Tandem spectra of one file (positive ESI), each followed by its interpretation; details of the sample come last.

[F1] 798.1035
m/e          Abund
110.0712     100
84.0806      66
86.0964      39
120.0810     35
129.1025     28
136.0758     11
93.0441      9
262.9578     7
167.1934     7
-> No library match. No formula scored well. Low-mass fragments fit 136.0758 C8H10NO+, 129.1025 C6H13N2O+, 120.0810 C8H10N+, 110.0712 C5H8N3+, 86.0964 C5H12N+, 84.0806 C5H10N+. Possible markers: 120.0810 (phenylalanine immonium), 110.0712 (histidine immonium), 86.0964 (leucine or isoleucine immonium). The spectrum may be mixed. Retention time: 14.8 min. CE 50.

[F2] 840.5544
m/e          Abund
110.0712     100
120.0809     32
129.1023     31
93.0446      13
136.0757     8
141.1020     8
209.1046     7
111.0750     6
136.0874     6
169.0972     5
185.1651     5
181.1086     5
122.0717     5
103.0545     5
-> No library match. No formula scored well. Low-mass fragments fit 169.0972 C8H13N2O2+, 141.1020 C7H13N2O+, 136.0757 C8H10NO+, 129.1023 C6H13N2O+, 120.0809 C8H10N+, 110.0712 C5H8N3+, 93.0446 C5H5N2+. Possible markers: 120.0809 (phenylalanine immonium), 110.0712 (histidine immonium). The spectrum may be mixed. Retention time: 14.8 min. CE 50.

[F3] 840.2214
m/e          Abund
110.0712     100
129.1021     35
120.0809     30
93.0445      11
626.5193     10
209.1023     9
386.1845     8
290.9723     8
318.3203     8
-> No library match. No formula scored well. Low-mass fragments fit 129.1021 C6H13N2O+, 120.0809 C8H10N+, 110.0712 C5H8N3+, 93.0445 C5H5N2+. Possible markers: 120.0809 (phenylalanine immonium), 110.0712 (histidine immonium). The spectrum may be mixed. Retention time: 14.8 min. CE 50.

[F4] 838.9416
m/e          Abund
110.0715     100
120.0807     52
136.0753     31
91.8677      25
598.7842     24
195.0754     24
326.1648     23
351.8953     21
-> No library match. No formula scored well. Low-mass fragments fit 136.0753 C8H10NO+, 120.0807 C8H10N+, 110.0715 C5H8N3+. Possible markers: 136.0753 (tyrosine immonium), 120.0807 (phenylalanine immonium), 110.0715 (histidine immonium). The spectrum may be mixed. Retention time: 14.8 min. CE 50.

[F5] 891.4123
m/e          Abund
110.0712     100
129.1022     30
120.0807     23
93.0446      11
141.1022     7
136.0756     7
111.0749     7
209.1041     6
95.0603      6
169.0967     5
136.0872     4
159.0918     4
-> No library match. No formula scored well. Low-mass fragments fit 141.1022 C7H13N2O+, 136.0756 C8H10NO+, 129.1022 C6H13N2O+, 120.0807 C8H10N+, 110.0712 C5H8N3+, 95.0603 C5H7N2+, 93.0446 C5H5N2+. Possible markers: 120.0807 (phenylalanine immonium), 110.0712 (histidine immonium). The spectrum may be mixed. Retention time: 14.8 min. CE 50.

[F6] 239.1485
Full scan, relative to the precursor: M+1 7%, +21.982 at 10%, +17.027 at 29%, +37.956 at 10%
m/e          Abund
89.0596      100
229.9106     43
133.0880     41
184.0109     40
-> [M+H]+ of C10H22O6; best candidate, uncertain: pentaethylene glycol, OCCOCCOCCOCCOCCO. Much of the strong signal is not assigned to this ion. Retention time: 14.8 min. CE 50.

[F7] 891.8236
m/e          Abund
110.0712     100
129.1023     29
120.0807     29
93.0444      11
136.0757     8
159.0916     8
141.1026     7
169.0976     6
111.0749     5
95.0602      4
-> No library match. No formula scored well. Low-mass fragments fit 159.0916 C10H11N2+, 141.1026 C7H13N2O+, 136.0757 C8H10NO+, 129.1023 C6H13N2O+, 120.0807 C8H10N+, 110.0712 C5H8N3+, 93.0444 C5H5N2+. Possible markers: 120.0807 (phenylalanine immonium), 110.0712 (histidine immonium). The spectrum may be mixed. Retention time: 14.8 min. CE 50.

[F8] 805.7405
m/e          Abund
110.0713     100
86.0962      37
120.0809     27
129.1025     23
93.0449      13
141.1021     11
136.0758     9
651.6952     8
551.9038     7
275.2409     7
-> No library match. No formula scored well. Low-mass fragments fit 141.1021 C7H13N2O+, 136.0758 C8H10NO+, 129.1025 C6H13N2O+, 120.0809 C8H10N+, 110.0713 C5H8N3+, 93.0449 C5H5N2+, 86.0962 C5H12N+. Possible markers: 120.0809 (phenylalanine immonium), 110.0713 (histidine immonium), 86.0962 (leucine or isoleucine immonium). The spectrum may be mixed. Retention time: 14.7 min. CE 50.

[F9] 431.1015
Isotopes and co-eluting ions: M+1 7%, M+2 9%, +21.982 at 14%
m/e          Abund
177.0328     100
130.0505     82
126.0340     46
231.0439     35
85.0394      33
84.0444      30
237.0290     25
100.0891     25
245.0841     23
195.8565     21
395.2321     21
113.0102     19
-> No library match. No formula scored well. Low-mass fragments fit 85.0394 C3H5N2O+, 84.0444 C4H6NO+. Possible markers: 84.0444 (glutamate or glutamine fragment). Retention time: 14.8 min. CE 50.

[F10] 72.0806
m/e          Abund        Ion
72.0807      100          C4H10N+ precursor
55.0542      36           C4H7+ (NH3 lost)
44.0494      13           C2H6N+ (C2H4 lost)
60.7512      9
46.3461      9
-> Likely formula C4H9N ([M+H]+, ion C4H10N+). Estimated probability 0.88. Retention time: 14.8 min. CE 50.
Possible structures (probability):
  Pyrrolidine, C1CCNC1 as [M+H]+: 0.22
  1-aminobutan-2-ol, CCC(O)CN as [M+H-H2O]+: 0.03
  none of these: 0.75

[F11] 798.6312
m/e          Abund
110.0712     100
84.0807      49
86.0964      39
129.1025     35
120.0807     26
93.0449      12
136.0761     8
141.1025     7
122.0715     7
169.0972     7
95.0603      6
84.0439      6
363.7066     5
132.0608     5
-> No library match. No formula scored well. Low-mass fragments fit 169.0972 C8H13N2O2+, 141.1025 C7H13N2O+, 136.0761 C8H10NO+, 129.1025 C6H13N2O+, 122.0715 C6H8N3+, 120.0807 C8H10N+, 110.0712 C5H8N3+, 95.0603 C5H7N2+, 93.0449 C5H5N2+, 86.0964 C5H12N+, 84.0807 C5H10N+, 84.0439 C4H6NO+. Possible markers: 120.0807 (phenylalanine immonium), 110.0712 (histidine immonium), 86.0964 (leucine or isoleucine immonium). The spectrum may be mixed. Retention time: 14.7 min. CE 50.

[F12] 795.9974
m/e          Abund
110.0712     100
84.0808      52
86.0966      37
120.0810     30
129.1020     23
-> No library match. No formula scored well. Low-mass fragments fit 129.1020 C6H13N2O+, 120.0810 C8H10N+, 110.0712 C5H8N3+, 86.0966 C5H12N+, 84.0808 C5H10N+. Possible markers: 120.0810 (phenylalanine immonium), 110.0712 (histidine immonium), 86.0966 (leucine or isoleucine immonium). The spectrum may be mixed. Retention time: 14.7 min. CE 50.

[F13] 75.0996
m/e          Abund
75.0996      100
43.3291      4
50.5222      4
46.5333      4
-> Composition C4H12N+; not identified further. What was isolated is the M+1 isotope of that ion. Retention time: 14.8 min. CE 50.

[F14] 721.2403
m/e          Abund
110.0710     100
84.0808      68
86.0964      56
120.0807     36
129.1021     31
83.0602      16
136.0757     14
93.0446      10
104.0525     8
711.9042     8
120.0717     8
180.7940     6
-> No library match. No formula scored well. Low-mass fragments fit 136.0757 C8H10NO+, 129.1021 C6H13N2O+, 120.0807 C8H10N+, 110.0710 C5H8N3+, 93.0446 C5H5N2+, 86.0964 C5H12N+, 84.0808 C5H10N+, 83.0602 C4H7N2+. Possible markers: 120.0807 (phenylalanine immonium), 110.0710 (histidine immonium), 86.0964 (leucine or isoleucine immonium). The spectrum may be mixed. Retention time: 14.8 min. CE 50.

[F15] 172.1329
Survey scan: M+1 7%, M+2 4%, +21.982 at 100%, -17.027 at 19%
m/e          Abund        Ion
109.1015     100          C8H13+ (CH5NO2 lost)
67.0542      82           C5H7+
112.3837     41
92.3695      32
107.5493     31
-> Composition C9H18NO2+; not identified further. Estimated probability 1.00. Retention time: 14.8 min. CE 50.

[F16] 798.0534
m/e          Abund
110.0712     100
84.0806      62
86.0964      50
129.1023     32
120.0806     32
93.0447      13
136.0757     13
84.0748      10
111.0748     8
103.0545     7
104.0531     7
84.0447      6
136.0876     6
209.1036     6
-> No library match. No formula scored well. Low-mass fragments fit 136.0757 C8H10NO+, 129.1023 C6H13N2O+, 120.0806 C8H10N+, 110.0712 C5H8N3+, 103.0545 C8H7+, 93.0447 C5H5N2+, 86.0964 C5H12N+, 84.0806 C5H10N+, 84.0447 C4H6NO+. Possible markers: 120.0806 (phenylalanine immonium), 110.0712 (histidine immonium), 86.0964 (leucine or isoleucine immonium). The spectrum may be mixed. Retention time: 14.7 min. CE 50.

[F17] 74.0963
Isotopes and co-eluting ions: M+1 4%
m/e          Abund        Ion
74.0964      100          C4H12N+ precursor
46.0651      11           C2H8N+ (C2H4 lost)
56.0495      1
-> Composition C4H12N+; not identified further. Likely class: Organonitrogen compounds. Estimated probability 1.00. Retention time: 14.8 min. CE 50.

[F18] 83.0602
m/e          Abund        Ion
42.0338      100          C2H4N+ (C2H3N lost)
83.0604      22           C4H7N2+ precursor
-> Composition C4H7N2+; not identified further. A better scan would help confirm this. Estimated probability 0.94. Retention time: 14.7 min. CE 50.

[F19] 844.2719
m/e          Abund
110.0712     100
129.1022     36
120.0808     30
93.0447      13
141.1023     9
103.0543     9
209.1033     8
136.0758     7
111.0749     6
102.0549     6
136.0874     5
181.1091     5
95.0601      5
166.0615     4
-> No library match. No formula scored well. Low-mass fragments fit 141.1023 C7H13N2O+, 136.0758 C8H10NO+, 129.1022 C6H13N2O+, 120.0808 C8H10N+, 110.0712 C5H8N3+, 103.0543 C8H7+, 102.0549 C4H8NO2+, 93.0447 C5H5N2+. Possible markers: 120.0808 (phenylalanine immonium), 110.0712 (histidine immonium). The spectrum may be mixed. Retention time: 14.8 min. CE 50.

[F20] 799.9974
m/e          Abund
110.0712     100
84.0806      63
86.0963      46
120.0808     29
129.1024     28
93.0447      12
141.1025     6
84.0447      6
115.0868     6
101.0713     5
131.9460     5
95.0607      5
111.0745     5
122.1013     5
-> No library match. No formula scored well. Low-mass fragments fit 141.1025 C7H13N2O+, 129.1024 C6H13N2O+, 120.0808 C8H10N+, 115.0868 C5H11N2O+, 110.0712 C5H8N3+, 101.0713 C4H9N2O+, 95.0607 C5H7N2+, 93.0447 C5H5N2+, 86.0963 C5H12N+, 84.0806 C5H10N+, 84.0447 C4H6NO+. Possible markers: 120.0808 (phenylalanine immonium), 110.0712 (histidine immonium), 86.0963 (leucine or isoleucine immonium). The spectrum may be mixed. Retention time: 14.7 min. CE 50.

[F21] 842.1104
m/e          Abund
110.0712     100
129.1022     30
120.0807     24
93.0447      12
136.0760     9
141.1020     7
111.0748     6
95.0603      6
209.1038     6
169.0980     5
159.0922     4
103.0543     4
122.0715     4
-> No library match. No formula scored well. Low-mass fragments fit 141.1020 C7H13N2O+, 136.0760 C8H10NO+, 129.1022 C6H13N2O+, 120.0807 C8H10N+, 110.0712 C5H8N3+, 95.0603 C5H7N2+, 93.0447 C5H5N2+. Possible markers: 120.0807 (phenylalanine immonium), 110.0712 (histidine immonium). The spectrum may be mixed. Retention time: 14.8 min. CE 50.

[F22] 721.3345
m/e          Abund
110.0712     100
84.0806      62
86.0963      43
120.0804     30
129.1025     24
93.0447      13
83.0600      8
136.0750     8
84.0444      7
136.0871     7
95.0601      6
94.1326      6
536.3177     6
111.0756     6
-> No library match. Ranked ion formulas (unconfirmed): C27H53N4O18+ (87% of fragment height). If C27H53N4O18+: peaks explained: 536.3177 C24H46N3O10+, 136.0871 C7H10N3+, 136.0750 C8H10NO+, 129.1025 C6H13N2O+, 120.0804 C8H10N+, 110.0712 C5H8N3+, 95.0601 C5H7N2+, 93.0447 C5H5N2+, 86.0963 C5H12N+, 84.0806 C5H10N+, 84.0444 C4H6NO+, 83.0600 C4H7N2+. The spectrum may be mixed. Retention time: 14.8 min. CE 50.

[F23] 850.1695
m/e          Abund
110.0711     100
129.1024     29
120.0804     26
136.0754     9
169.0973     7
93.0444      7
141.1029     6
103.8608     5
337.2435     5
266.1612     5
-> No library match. No formula scored well. Low-mass fragments fit 169.0973 C8H13N2O2+, 136.0754 C8H10NO+, 129.1024 C6H13N2O+, 120.0804 C8H10N+, 110.0711 C5H8N3+, 93.0444 C5H5N2+. Possible markers: 120.0804 (phenylalanine immonium), 110.0711 (histidine immonium). The spectrum may be mixed. Retention time: 14.8 min. CE 50.

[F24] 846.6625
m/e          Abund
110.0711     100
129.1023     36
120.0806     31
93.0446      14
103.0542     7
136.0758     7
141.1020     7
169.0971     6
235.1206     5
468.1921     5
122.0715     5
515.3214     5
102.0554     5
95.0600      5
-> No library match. No formula scored well. Low-mass fragments fit 169.0971 C8H13N2O2+, 141.1020 C7H13N2O+, 136.0758 C8H10NO+, 129.1023 C6H13N2O+, 122.0715 C6H8N3+, 120.0806 C8H10N+, 110.0711 C5H8N3+, 103.0542 C8H7+, 102.0554 C4H8NO2+, 93.0446 C5H5N2+. Possible markers: 120.0806 (phenylalanine immonium), 110.0711 (histidine immonium). The spectrum may be mixed. Retention time: 14.8 min. CE 50.

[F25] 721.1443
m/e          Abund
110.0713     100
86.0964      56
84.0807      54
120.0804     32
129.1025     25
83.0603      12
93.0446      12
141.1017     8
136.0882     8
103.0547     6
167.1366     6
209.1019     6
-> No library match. No formula scored well. Low-mass fragments fit 141.1017 C7H13N2O+, 129.1025 C6H13N2O+, 120.0804 C8H10N+, 110.0713 C5H8N3+, 93.0446 C5H5N2+, 86.0964 C5H12N+, 84.0807 C5H10N+, 83.0603 C4H7N2+. Possible markers: 120.0804 (phenylalanine immonium), 110.0713 (histidine immonium), 86.0964 (leucine or isoleucine immonium). The spectrum may be mixed. Retention time: 14.8 min. CE 50.

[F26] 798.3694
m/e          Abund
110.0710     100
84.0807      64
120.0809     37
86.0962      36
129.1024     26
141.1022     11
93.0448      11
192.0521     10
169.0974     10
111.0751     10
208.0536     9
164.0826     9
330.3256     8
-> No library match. No formula scored well. Low-mass fragments fit 169.0974 C8H13N2O2+, 141.1022 C7H13N2O+, 129.1024 C6H13N2O+, 120.0809 C8H10N+, 110.0710 C5H8N3+, 93.0448 C5H5N2+, 86.0962 C5H12N+, 84.0807 C5H10N+. Possible markers: 120.0809 (phenylalanine immonium), 110.0710 (histidine immonium), 86.0962 (leucine or isoleucine immonium). The spectrum may be mixed. Retention time: 14.8 min. CE 50.

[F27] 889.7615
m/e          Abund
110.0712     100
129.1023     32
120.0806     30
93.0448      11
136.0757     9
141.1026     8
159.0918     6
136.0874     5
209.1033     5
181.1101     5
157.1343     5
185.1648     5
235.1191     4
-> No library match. No formula scored well. Low-mass fragments fit 159.0918 C10H11N2+, 141.1026 C7H13N2O+, 136.0757 C8H10NO+, 129.1023 C6H13N2O+, 120.0806 C8H10N+, 110.0712 C5H8N3+, 93.0448 C5H5N2+. Possible markers: 120.0806 (phenylalanine immonium), 110.0712 (histidine immonium). The spectrum may be mixed. Retention time: 14.8 min. CE 50.

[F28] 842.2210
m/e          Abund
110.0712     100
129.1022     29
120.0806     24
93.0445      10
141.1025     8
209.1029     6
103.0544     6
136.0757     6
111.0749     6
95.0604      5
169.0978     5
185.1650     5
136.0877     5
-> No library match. No formula scored well. Low-mass fragments fit 141.1025 C7H13N2O+, 136.0757 C8H10NO+, 129.1022 C6H13N2O+, 120.0806 C8H10N+, 110.0712 C5H8N3+, 103.0544 C8H7+, 95.0604 C5H7N2+, 93.0445 C5H5N2+. Possible markers: 120.0806 (phenylalanine immonium), 110.0712 (histidine immonium). The spectrum may be mixed. Retention time: 14.8 min. CE 50.

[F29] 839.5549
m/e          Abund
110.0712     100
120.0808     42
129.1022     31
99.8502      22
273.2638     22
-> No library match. No formula scored well. Low-mass fragments fit 129.1022 C6H13N2O+, 120.0808 C8H10N+, 110.0712 C5H8N3+. Possible markers: 120.0808 (phenylalanine immonium), 110.0712 (histidine immonium). Retention time: 14.8 min. CE 50.

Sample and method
Sample origin: Homo sapiens (uninfected)
Acquired on: Thermo Orbitrap Exploris 240
Run details: material: red blood cells; time: 8 h; health: uninfected; treatment: vehicle (DMSO); chromatography: HILIC; Atlantis Premier BEH Z-HILIC (100 x 2.1mm, 1.7um)
Dataset: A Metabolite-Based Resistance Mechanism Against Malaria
